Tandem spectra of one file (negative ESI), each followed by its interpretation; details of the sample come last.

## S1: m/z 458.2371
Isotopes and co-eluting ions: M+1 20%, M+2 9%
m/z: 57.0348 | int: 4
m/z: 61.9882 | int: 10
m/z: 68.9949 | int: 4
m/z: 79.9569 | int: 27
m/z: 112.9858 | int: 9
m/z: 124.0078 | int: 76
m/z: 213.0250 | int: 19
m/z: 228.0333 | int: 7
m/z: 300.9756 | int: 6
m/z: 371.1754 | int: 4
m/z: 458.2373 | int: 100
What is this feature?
Small ions: 57.0348 C3H5O-. Candidate ion formulas, none certain: C26H36NO4S-, score 0.31. tR 272 s. Energy setting: 28.

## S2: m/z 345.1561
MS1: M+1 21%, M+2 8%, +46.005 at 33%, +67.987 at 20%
m/z: 57.0348 | int: 25 | label: C3H5O-
m/z: 59.0140 | int: 32 | label: C2H3O2-
m/z: 68.0110 | int: 14
m/z: 68.9195 | int: 17
m/z: 87.0087 | int: 46 | label: C3H3O3-
m/z: 97.0664 | int: 20 | label: C6H9O-
m/z: 99.0450 | int: 24 | label: C5H7O2-
m/z: 103.0888 | int: 13
m/z: 109.8475 | int: 14
m/z: 142.0199 | int: 17
m/z: 218.0436 | int: 20 | label: C8H10O7-•
m/z: 307.3132 | int: 15
m/z: 345.1565 | int: 100 | label: precursor
What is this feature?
Tentative composition C16H25O8-. tR 273 s. Energy setting: 28.

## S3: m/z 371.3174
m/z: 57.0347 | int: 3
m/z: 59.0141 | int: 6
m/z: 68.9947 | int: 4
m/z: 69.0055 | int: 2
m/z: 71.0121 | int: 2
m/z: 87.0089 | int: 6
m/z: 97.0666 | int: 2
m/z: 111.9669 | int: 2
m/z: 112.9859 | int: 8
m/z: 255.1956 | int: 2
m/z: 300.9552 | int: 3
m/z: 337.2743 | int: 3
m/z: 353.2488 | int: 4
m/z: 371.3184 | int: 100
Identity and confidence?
Tentative composition C22H43O4-. The spectrum may be mixed. tR 271 s. Energy setting: 28.

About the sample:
Organism or sample type: Mus musculus
Acquired on: Thermo Q Exactive HF hybrid Orbitrap
Preparation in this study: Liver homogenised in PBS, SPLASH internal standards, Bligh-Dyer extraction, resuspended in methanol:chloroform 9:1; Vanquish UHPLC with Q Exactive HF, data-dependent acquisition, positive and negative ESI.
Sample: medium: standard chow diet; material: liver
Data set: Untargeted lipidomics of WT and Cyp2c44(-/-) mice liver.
